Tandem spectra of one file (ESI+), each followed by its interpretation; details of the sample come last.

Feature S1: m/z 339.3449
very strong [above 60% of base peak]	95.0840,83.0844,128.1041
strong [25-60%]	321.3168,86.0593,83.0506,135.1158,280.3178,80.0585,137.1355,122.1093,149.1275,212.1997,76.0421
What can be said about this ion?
Ion formula probably C22H44NO+. What was isolated is the M+1 isotope of that ion. Retention time: 281 s.

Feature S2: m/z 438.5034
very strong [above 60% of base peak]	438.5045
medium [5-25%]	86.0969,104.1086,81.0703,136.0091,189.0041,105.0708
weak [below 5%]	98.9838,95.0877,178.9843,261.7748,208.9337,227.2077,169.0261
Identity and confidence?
Ion formula probably C30H64N+. Retention time: 266 s.

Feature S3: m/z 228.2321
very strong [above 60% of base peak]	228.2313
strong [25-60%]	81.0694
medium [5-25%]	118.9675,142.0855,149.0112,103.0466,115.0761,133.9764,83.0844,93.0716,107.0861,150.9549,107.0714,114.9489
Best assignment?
Ion formula probably C14H30NO+. Retention time: 246 s.

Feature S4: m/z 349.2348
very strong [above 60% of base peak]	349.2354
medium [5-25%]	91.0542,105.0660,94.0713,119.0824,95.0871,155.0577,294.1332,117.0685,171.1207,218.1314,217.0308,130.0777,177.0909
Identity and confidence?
Ion formula probably C21H33O4+. A better scan would help confirm this. Retention time: 219 s.

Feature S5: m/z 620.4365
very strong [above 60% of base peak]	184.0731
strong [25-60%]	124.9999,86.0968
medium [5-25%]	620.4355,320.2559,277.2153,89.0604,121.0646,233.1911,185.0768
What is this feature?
Small ions: 89.0604 C4H9O2+, 86.0968 C5H12N+. Retention time: 218 s.

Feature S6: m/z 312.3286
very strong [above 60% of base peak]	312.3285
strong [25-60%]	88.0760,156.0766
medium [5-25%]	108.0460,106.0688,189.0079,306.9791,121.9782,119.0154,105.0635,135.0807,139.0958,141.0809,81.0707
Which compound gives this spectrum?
Small ions: 88.0760 C4H10NO+, 81.0707 C6H9+. Retention time: 271 s.

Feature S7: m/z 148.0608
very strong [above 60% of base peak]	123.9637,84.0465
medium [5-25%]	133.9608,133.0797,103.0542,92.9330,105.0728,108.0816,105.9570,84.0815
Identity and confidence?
Composition C5H10NO4+; not identified further. Much of the strong signal is not assigned to this ion. Retention time: 302 s.

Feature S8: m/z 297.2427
very strong [above 60% of base peak]	81.0701 [C6H9+],79.0548 [C6H7+],93.0698 [C7H9+]
strong [25-60%]	91.0539 [C7H7+],183.1423,81.0339 [C5H5O+],153.1267 [C10H17O+]
medium [5-25%]	95.0865,96.0892,80.0599,121.1013 [C9H13+],83.0451,163.1084,107.0891
Annotation?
Composition C18H33O3+; not identified further. A better scan would help confirm this. Estimated probability 0.98. Retention time: 228 s.

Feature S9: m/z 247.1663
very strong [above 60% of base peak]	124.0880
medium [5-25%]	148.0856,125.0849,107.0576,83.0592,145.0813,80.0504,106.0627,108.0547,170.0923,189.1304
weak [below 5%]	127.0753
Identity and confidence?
Composition C12H19N6+; not identified further. A better scan would help confirm this. Retention time: 305 s.

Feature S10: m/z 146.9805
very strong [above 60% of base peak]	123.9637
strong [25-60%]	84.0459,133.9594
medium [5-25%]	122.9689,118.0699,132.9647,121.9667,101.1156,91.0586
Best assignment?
Reads as inorganic or metal-containing ion. Estimated probability 0.80. Retention time: 304 s.

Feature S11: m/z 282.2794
very strong [above 60% of base peak]	282.2781 [C18H36NO+ (precursor)],95.0843,81.0705 [C6H9+],83.0863 [C6H11+],97.1012 [C7H13+]
strong [25-60%]	109.0998,91.0538 [C7H7+],83.0489 [C5H7O+],95.0487 [C6H7O+],79.0541 [C6H7+],123.1180,105.0472,105.0721,107.0855 [C8H11+]
What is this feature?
Ion formula probably C18H36NO+. Estimated probability 0.84. Retention time: 249 s.

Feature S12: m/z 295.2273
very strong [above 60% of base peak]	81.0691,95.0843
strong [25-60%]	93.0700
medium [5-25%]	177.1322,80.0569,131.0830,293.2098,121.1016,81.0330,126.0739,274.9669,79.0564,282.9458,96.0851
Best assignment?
Small ions: 121.1016 C9H13+, 93.0700 C7H9+, 81.0691 C6H9+. Retention time: 236 s.

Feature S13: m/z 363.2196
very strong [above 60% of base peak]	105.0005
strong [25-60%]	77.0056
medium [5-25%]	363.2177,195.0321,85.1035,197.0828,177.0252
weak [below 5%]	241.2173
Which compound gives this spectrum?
Formula candidates: C18H35O5S+ (score 0.16, explains 55%). Retention time: 216 s.

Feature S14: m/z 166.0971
very strong [above 60% of base peak]	124.0869 [C6H10N3+]
strong [25-60%]	120.0811
medium [5-25%]	166.0931,121.0688,83.0609 [C4H7N2+],118.9675,93.0735,95.0848 [C7H11+],125.0732
What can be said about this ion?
C8H12N3O+; most likely C8H11N3O as [M+H]+. No structure assigned. Estimated probability 0.83. Retention time: 244 s.

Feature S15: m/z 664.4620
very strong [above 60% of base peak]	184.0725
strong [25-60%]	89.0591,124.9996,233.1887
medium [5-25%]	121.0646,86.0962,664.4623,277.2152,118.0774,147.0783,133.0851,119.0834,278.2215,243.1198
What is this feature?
Small ions: 89.0591 C4H9O2+, 86.0962 C5H12N+. Often a marker: 89.0591 (polyethylene glycol unit); isomers are possible. Retention time: 215 s.

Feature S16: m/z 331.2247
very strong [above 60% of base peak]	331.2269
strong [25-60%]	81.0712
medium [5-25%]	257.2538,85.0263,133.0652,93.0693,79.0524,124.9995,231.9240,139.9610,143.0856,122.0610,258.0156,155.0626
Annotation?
Ion formula probably C21H31O3+. A better scan would help confirm this. Much of the strong signal is not assigned to this ion. Retention time: 241 s.

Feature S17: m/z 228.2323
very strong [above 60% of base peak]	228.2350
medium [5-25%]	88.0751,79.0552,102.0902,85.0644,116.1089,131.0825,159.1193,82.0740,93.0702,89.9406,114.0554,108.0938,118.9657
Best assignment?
Small ions: 88.0751 C4H10NO+. Retention time: 225 s.

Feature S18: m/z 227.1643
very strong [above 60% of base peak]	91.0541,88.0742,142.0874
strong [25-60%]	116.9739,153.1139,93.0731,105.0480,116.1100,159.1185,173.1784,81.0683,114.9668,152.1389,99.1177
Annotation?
Ion formula probably C13H23O3+. Much of the strong signal is not assigned to this ion. Retention time: 224 s.

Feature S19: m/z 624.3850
very strong [above 60% of base peak]	184.0731 [C5H15NO4P+]
strong [25-60%]	86.0961 [C5H12N+],124.9994 [C2H6O4P+]
medium [5-25%]	622.0271,185.0772
weak [below 5%]	624.3792 [C30H59NO10P+ (precursor)],245.9332
Which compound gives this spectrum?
A weak lead: PC 22:1;O2, C30H58NO10P, [M+H]+. Estimated probability 0.90. Retention time: 234 s.

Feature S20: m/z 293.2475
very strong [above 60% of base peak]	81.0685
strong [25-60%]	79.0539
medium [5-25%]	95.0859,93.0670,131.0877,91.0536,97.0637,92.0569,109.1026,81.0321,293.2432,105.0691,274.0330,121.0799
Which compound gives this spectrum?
Composition C19H33O2+; not identified further. Retention time: 238 s.

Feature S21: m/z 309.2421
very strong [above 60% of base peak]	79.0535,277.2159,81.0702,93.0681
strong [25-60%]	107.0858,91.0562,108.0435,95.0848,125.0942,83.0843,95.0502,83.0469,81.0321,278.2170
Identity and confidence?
Composition C19H33O3+; not identified further. Much of the strong signal is not assigned to this ion. Retention time: 218 s.

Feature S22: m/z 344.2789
very strong [above 60% of base peak]	79.0550 [C6H7+],81.0703 [C6H9+],95.0858 [C7H11+]
strong [25-60%]	91.0532 [C7H7+],93.0704 [C7H9+],105.0433,105.0690 [C8H9+],95.0485 [C6H7O+],133.1026,119.0852 [C9H11+],131.0863 [C10H11+]
medium [5-25%]	123.0822,132.0885,277.2151 [C18H29O2+]
Which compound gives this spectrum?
Ion formula probably C19H38NO4+. Estimated probability 0.90. Retention time: 221 s.

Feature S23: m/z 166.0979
very strong [above 60% of base peak]	124.0863 [C6H10N3+]
medium [5-25%]	166.0962 [C8H12N3O+ (precursor)],107.0614,83.0651,81.0694 [C6H9+]
Identity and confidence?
C8H12N3O+; most likely C8H11N3O as [M+H]+. No structure assigned. Estimated probability 0.81. Retention time: 278 s.
Ranked candidates for C8H11N3O [M+H]+: 7% CC(=O)Nc1nc(N)ccc1C (in silico) | 3% CC(=O)Nc1ccc(C)c(N)n1 (in silico) | 3% CC(=O)Nc1cc(C)cc(N)n1 (in silico) | 87% not listed

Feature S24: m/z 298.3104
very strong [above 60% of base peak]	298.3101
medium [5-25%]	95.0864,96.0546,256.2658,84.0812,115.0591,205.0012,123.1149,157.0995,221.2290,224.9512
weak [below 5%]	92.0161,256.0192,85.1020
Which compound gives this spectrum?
Ion formula probably C19H40NO+. Retention time: 273 s.

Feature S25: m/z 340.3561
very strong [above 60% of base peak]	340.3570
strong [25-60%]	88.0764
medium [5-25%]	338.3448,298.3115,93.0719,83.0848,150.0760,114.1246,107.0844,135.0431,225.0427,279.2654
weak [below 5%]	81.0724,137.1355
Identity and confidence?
Composition C22H46NO+; not identified further. A better scan would help confirm this. Retention time: 282 s.

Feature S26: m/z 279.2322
very strong [above 60% of base peak]	81.0693 [C6H9+]
strong [25-60%]	95.0857 [C7H11+],79.0540 [C6H7+],91.0553
medium [5-25%]	93.0683,105.0434,95.0468,105.0712,119.0884,107.0843,83.0861 [C6H11+],121.1058,279.2333 [C18H31O2+ (precursor)],129.0662
Best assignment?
Composition C18H31O2+; not identified further. A better scan would help confirm this. Estimated probability 0.96. Retention time: 216 s.

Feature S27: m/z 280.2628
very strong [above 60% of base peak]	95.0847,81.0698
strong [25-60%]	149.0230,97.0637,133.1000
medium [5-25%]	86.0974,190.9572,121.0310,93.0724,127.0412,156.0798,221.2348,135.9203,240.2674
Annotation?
A weak lead: FA 18:2 amide, C18H33NO, [M+H]+. Retention time: 224 s.

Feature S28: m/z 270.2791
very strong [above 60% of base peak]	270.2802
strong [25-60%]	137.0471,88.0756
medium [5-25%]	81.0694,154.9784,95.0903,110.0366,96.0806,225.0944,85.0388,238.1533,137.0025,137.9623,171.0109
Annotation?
Ion formula probably C17H36NO+. Retention time: 256 s.

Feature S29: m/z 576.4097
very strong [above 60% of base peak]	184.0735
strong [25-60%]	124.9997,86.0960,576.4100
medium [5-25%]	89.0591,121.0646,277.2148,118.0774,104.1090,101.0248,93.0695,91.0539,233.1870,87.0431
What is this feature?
Small ions: 93.0695 C7H9+, 91.0539 C7H7+, 89.0591 C4H9O2+, 87.0431 C4H7O2+, 86.0960 C5H12N+. Often a marker: 89.0591 (polyethylene glycol unit); isomers are possible. Retention time: 219 s.

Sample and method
Source: Mus musculus
Acquired on: maXis
Study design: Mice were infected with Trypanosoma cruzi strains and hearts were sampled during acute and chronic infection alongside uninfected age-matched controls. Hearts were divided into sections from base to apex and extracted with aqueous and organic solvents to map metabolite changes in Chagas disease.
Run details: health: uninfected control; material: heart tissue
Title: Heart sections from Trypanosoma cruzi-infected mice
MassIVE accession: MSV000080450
